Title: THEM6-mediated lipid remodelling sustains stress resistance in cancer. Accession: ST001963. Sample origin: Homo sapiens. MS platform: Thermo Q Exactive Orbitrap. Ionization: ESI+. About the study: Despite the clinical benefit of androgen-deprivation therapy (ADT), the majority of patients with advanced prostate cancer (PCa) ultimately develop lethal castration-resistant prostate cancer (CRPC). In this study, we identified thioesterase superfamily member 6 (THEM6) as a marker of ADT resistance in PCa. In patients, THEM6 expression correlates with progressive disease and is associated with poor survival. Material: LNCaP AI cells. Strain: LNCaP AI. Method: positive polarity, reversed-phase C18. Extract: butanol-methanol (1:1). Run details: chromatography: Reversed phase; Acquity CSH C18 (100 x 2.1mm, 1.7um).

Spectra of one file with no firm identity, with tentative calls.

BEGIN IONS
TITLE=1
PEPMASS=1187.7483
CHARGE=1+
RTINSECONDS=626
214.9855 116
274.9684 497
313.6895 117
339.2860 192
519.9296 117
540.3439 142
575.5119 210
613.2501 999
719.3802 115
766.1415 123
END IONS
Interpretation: Ion formula probably C61H114NaO16P2+. Another ion of the same compound would help confirm this. Some main peaks are unassigned, so the spectrum may be mixed.

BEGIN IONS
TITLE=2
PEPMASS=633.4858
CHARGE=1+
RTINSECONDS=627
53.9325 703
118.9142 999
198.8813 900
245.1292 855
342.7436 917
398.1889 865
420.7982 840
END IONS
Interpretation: Ion formula C37H70KO5+; adduct and structure open. Another ion of the same compound would help confirm this. Some main peaks are unassigned, so the spectrum may be mixed.

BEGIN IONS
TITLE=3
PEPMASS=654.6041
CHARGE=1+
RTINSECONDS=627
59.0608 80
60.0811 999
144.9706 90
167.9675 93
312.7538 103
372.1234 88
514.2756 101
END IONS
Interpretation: Ion formula probably C40H80NO5+.

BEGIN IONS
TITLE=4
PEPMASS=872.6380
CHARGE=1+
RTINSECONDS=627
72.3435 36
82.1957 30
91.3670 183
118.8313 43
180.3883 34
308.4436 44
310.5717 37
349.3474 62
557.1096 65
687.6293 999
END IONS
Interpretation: Ion formula C48H91NO10P+; adduct and structure open.
Peaks:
  349.3474 C24H45O+
  687.6293 C45H83O4+

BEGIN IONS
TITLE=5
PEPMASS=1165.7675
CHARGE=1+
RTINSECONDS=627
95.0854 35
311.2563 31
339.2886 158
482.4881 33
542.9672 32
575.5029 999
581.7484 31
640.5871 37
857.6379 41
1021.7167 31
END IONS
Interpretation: Ion formula probably C61H115O16P2+. Some main peaks are unassigned, so the spectrum may be mixed.

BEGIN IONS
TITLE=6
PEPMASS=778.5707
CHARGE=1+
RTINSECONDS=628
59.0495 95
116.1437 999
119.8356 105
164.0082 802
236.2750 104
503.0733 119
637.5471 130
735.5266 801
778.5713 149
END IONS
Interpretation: A weak lead: PE O-38:3, C43H82NO7P, [M+Na]+. Another ion of the same compound would help confirm this.
Peaks:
  59.0495 C3H7O+
  116.1437 C7H18N+
  164.0082 C2H8NNaO4P+
  778.5713 C43H82NNaO7P+ (precursor)

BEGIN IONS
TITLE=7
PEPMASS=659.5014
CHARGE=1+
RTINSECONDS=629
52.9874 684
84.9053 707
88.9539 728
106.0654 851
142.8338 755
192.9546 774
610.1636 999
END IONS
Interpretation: Ion formula C39H72KO5+; adduct and structure open. Another ion of the same compound would help confirm this. Some main peaks are unassigned, so the spectrum may be mixed.

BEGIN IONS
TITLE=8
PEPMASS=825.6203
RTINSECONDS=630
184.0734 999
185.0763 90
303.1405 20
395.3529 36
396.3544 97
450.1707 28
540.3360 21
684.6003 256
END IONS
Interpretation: Ion formula probably C47H87NO8P+. The selected precursor is its M+1 isotope peak.
